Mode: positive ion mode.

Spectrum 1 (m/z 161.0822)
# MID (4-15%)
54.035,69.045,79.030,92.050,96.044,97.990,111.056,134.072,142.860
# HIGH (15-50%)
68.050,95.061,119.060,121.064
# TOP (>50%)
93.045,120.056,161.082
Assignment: Fragments with one fitting formula: 134.072 C7H8N3+, 120.056 C6H6N3+, 119.060 C7H7N2+, 96.044 C5H6NO+, 95.061 C5H7N2+, 92.050 C6H6N+, 79.030 C4H3N2+, 69.045 C3H5N2+. Retention 0.5 min.

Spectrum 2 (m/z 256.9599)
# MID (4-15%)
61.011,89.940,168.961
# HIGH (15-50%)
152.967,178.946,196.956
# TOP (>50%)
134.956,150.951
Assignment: Reads as inorganic or metal-containing ion. Confidence 0.80. Retention 0.9 min.

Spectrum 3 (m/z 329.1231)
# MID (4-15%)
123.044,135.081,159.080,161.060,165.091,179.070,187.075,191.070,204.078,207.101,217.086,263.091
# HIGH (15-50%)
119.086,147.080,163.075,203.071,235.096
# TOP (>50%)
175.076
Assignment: Fragments with one fitting formula: 159.080 C11H11O+, 135.081 C9H11O+, 123.044 C7H7O2+, 119.086 C9H11+. Retention 0.9 min.

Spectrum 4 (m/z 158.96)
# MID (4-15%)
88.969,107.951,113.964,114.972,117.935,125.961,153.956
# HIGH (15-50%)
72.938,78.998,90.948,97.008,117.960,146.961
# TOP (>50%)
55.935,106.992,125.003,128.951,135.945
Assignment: Reads as inorganic or metal-containing ion. Confidence 0.80. Retention 0.9 min.

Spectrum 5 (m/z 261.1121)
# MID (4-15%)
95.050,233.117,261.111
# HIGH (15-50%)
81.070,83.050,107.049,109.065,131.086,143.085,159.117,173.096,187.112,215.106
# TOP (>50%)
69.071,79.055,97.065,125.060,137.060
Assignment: Fragments with one fitting formula: 159.117 C12H15+, 143.085 C11H11+, 131.086 C10H11+, 125.060 C7H9O2+, 109.065 C7H9O+, 107.049 C7H7O+, 97.065 C6H9O+, 95.050 C6H7O+, 83.050 C5H7O+, 81.070 C6H9+, 79.055 C6H7+. Retention 0.9 min.

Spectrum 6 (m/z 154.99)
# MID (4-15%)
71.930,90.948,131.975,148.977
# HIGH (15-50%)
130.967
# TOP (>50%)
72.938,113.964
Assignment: Reads as inorganic or metal-containing ion. Confidence 0.80. Retention 0.8 min.

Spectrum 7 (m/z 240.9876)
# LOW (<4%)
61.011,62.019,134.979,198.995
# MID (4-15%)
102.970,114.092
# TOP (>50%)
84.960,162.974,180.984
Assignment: Reads as inorganic or metal-containing ion. Confidence 0.80. Retention 0.9 min.

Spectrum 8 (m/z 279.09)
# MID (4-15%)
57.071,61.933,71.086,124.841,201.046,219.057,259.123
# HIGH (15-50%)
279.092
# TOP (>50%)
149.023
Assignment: Not annotated. Retention 0.6 min.

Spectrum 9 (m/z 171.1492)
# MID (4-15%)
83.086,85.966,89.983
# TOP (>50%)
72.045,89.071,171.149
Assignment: Fragments with one fitting formula: 89.071 C3H9N2O+, 83.086 C6H11+, 72.045 C3H6NO+. Retention 0.5 min.

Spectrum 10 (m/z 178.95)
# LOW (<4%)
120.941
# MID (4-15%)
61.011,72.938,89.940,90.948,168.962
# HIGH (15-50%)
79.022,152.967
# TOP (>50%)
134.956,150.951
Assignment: Reads as inorganic or metal-containing ion. Confidence 0.80. Retention 0.9 min.

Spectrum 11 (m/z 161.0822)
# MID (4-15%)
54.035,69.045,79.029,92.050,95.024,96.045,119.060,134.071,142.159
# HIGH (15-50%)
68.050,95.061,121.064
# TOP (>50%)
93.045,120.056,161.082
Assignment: Fragments with one fitting formula: 134.071 C7H8N3+, 120.056 C6H6N3+, 119.060 C7H7N2+, 96.045 C5H6NO+, 93.045 C5H5N2+, 92.050 C6H6N+, 79.029 C4H3N2+. Retention 0.4 min.

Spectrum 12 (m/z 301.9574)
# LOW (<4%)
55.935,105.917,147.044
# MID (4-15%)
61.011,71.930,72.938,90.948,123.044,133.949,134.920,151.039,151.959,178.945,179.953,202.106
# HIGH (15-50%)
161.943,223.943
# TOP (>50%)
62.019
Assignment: Reads as inorganic or metal-containing ion. Confidence 0.80. Retention 0.9 min.

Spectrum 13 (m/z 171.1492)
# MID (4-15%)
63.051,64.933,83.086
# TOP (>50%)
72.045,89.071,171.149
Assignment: Fragments with one fitting formula: 89.071 C3H9N2O+, 83.086 C6H11+. Retention 0.7 min.

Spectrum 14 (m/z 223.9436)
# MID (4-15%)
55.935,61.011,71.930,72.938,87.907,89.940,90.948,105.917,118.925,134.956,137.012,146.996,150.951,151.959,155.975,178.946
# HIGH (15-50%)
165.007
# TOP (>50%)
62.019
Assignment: Reads as inorganic or metal-containing ion. Confidence 0.80. Retention 0.9 min.

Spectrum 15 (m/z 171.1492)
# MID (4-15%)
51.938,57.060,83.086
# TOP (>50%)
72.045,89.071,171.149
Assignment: Fragments with one fitting formula: 89.071 C3H9N2O+, 83.086 C6H11+. Retention 0.4 min.

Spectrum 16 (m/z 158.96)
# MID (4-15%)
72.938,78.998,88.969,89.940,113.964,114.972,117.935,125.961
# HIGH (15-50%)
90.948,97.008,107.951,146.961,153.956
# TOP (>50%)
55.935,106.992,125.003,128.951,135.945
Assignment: Reads as inorganic or metal-containing ion. Confidence 0.80. Retention 0.9 min.

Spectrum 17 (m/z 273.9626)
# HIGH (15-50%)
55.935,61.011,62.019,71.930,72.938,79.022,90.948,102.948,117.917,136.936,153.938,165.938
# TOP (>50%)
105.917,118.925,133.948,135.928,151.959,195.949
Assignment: Reads as inorganic or metal-containing ion. Confidence 0.80. Retention 0.9 min.

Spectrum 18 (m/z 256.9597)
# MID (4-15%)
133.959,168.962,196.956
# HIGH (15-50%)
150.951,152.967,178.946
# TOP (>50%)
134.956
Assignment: Reads as inorganic or metal-containing ion. Confidence 0.80. Retention 0.8 min.

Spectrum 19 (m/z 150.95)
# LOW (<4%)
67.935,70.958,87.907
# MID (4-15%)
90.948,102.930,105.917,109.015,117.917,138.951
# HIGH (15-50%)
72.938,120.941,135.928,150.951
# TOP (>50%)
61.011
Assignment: Reads as inorganic or metal-containing ion. Confidence 0.80. Retention 0.9 min.

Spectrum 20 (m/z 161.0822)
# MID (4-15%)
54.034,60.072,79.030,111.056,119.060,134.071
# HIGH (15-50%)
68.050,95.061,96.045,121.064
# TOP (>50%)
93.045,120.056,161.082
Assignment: Fragments with one fitting formula: 134.071 C7H8N3+, 120.056 C6H6N3+, 119.060 C7H7N2+, 96.045 C5H6NO+, 93.045 C5H5N2+, 79.030 C4H3N2+. Retention 0.8 min.

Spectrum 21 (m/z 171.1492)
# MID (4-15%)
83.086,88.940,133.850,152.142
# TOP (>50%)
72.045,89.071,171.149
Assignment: Fragments with one fitting formula: 89.071 C3H9N2O+, 83.086 C6H11+. Retention 0.0 min.

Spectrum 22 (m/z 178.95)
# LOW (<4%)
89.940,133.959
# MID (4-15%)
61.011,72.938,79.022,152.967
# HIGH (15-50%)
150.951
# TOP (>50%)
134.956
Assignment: Reads as inorganic or metal-containing ion. Confidence 0.80. Retention 0.8 min.

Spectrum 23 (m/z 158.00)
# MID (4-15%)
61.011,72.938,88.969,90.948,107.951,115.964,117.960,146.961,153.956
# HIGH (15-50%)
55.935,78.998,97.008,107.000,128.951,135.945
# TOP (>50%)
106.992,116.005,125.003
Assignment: Likely iron adduct ion: FeC3H11O2Na+. Confidence 0.96. Retention 0.9 min.

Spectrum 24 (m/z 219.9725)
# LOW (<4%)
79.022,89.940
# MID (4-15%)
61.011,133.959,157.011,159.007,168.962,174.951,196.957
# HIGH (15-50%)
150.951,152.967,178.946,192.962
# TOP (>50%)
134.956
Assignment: Reads as inorganic or metal-containing ion. Confidence 0.80. Retention 0.8 min.

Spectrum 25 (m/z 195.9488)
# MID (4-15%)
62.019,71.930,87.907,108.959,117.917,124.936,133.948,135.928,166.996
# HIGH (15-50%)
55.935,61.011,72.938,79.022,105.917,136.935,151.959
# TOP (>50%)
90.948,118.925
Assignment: Reads as inorganic or metal-containing ion. Confidence 0.80. Retention 0.9 min.

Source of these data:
Organism: Euphorbiaceae
Instrument: Q-Exactive Plus
Preparation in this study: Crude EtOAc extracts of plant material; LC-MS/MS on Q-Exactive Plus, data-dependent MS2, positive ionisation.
Material: plant crude extract
Extract: ethyl acetate
Setting: New Caledonia
Method: Q-Exactive Plus, ddMS2, positive mode
Dataset: New Caledonian Euphorbiaceae part2
Repository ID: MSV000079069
